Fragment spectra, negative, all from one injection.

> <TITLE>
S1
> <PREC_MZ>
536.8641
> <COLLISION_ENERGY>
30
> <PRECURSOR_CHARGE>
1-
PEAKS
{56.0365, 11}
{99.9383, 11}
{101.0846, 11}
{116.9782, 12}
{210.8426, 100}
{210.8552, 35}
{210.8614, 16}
Reads as inorganic or metal-containing ion. (p = 0.65). RT 308 s.

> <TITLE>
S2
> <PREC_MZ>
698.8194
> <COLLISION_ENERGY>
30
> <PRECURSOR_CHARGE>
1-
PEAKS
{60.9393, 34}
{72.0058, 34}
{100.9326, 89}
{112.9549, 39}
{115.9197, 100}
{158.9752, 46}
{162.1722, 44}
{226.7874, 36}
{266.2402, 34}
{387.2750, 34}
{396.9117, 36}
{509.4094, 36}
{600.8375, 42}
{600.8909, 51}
Reads as inorganic or metal-containing ion. (p = 0.65). RT 308 s.

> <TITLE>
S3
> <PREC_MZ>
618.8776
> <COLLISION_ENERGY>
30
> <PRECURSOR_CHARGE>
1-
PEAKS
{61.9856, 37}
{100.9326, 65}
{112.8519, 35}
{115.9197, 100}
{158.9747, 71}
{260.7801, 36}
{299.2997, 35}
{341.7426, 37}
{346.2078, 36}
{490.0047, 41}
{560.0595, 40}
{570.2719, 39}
Reads as inorganic or metal-containing ion. (p = 0.65). RT 308 s.

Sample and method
Acquired on: Thermo Q Exactive HF-X Orbitrap
Sample metadata: method: reversed phase C30, polarity switching; run type: pooled QC; sample source: Plasma VLDL Fraction; material: Blood (plasma); sec fraction: QC Pool; chromatography: Reversed phase; Thermo Accucore C30 (150 x 2.1 mm, 2.6 µm)
Project: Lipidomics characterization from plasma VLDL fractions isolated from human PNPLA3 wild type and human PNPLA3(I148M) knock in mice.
